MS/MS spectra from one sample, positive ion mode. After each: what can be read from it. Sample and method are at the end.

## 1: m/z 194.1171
strong (>30%): 135.0442 [C8H7O2+ loss of C3H9N]
medium (5-30%): 194.1167 [C11H16NO2+ (precursor)] 107.0494 [C7H7O+ loss of C4H9NO] 58.0646 [C3H8N+] 114.0888
weak (<5%): 59.0726
Interpretation: Tentatively (4-carboxyphenyl)methyl-trimethylazanium, C[N+](C)(C)Cc1ccc(C(=O)O)cc1 (C11H16NO2, [M]+). Retention 77.3 min.
Chance of each structure for C11H16NO2 [M]+: (4-carboxyphenyl)methyl-trimethylazanium, C[N+](C)(C)Cc1ccc(C(=O)O)cc1, p=0.57; (3-carboxyphenyl)methyl-trimethylazanium, C[N+](C)(C)Cc1cccc(C(=O)O)c1, p=0.06; not listed, p=0.37

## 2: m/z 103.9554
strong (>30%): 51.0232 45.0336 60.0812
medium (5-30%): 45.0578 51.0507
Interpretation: No formula scored well. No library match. Retention 77.4 min.

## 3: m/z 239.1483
strong (>30%): 45.0331 [C2H5O+] 97.0996 85.0756 89.0589 [C4H9O2+]
medium (5-30%): 43.0539 [C3H7+] 83.0472 109.0987
weak (<5%): 85.1100 45.0640 205.1955
Interpretation: C10H23O6+; most likely C10H22O6 as [M+H]+. No structure assigned. Retention 77.3 min.
Chance of each structure for C10H22O6 [M+H]+: pentaethylene glycol, OCCOCCOCCOCCOCCO, p=0.20; not listed, p=0.80

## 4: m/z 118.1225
strong (>30%): 58.0654 [C3H8N+ loss of C3H8O] 59.0734
medium (5-30%): 44.0502 [C2H6N+ loss of C4H10O] 45.0343 [C2H5O+ loss of C4H11N] 72.0809 [C4H10N+ loss of C2H6O] 118.1225 [C6H16NO+ (precursor)] 100.1123 [C6H14N+ loss of H2O]
weak (<5%): 46.0651 42.0348
Interpretation: Likely N,N-Diethylethanolamine, CCN(CC)CCO (C6H15NO, [M+H]+). Class: Organonitrogen compounds. Retention 77.6 min.
Chance of each structure for C6H15NO [M+H]+: N,N-Diethylethanolamine, CCN(CC)CCO, p=0.80; not listed, p=0.20

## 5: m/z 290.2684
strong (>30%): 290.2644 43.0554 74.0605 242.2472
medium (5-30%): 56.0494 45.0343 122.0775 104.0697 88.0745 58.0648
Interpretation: Small ions: 104.0697 C4H10NO2+, 74.0605 C3H8NO+, 58.0648 C3H8N+, 56.0494 C3H6N+, 45.0343 C2H5O+. No formula scored well. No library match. Retention 78.1 min.

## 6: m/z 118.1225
strong (>30%): 59.0733 58.0656 [C3H8N+ loss of C3H8O]
medium (5-30%): 44.0503 [C2H6N+ loss of C4H10O] 72.0805 [C4H10N+ loss of C2H6O] 100.1129 [C6H14N+ loss of H2O] 45.0342 [C2H5O+ loss of C4H11N] 118.1220 [C6H16NO+ (precursor)]
weak (<5%): 74.0971 [C4H12N+ loss of C2H4O]
Interpretation: Likely N,N-Diethylethanolamine, CCN(CC)CCO (C6H15NO, [M+H]+). Class: Organonitrogen compounds. Retention 77.1 min.
Chance of each structure for C6H15NO [M+H]+: N,N-Diethylethanolamine, CCN(CC)CCO, p=0.80; not listed, p=0.20

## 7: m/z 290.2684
strong (>30%): 290.2699 [C16H36NO3+ (precursor)]
medium (5-30%): 242.2469 [C15H32NO+ loss of CH4O2] 86.0594 [C4H8NO+] 58.0657 [C3H8N+] 43.0537 [C3H7+] 60.0451 [C2H6NO+] 216.9785 243.2486 88.0744 118.0847
Interpretation: Ion formula probably C16H36NO3+. Retention 77.6 min.
Chance of each structure: 16-hydroxypalmitic acid, O=C(O)CCCCCCCCCCCCCCCO as [M+NH4]+, p=0.21; CCCCCCOC(CCN(C)O)OCCCCCC as [M+H]+, p=0.05; N,N-bis(2-hydroxyethyl)dodecan-1-amine oxide, CCCCCCCCCCCC[N+]([O-])(CCO)CCO as [M+H]+, p=0.05; not listed, p=0.69

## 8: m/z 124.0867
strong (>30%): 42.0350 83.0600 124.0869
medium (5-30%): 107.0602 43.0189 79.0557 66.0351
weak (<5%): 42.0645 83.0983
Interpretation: The ion is C6H10N3+. This scan alone may not settle the call. Retention 77.4 min.

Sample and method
Source: Homo sapiens
Acquired on: 6545 Q-TOF LC/MS
Sample metadata: dose: 15 uL injection
Data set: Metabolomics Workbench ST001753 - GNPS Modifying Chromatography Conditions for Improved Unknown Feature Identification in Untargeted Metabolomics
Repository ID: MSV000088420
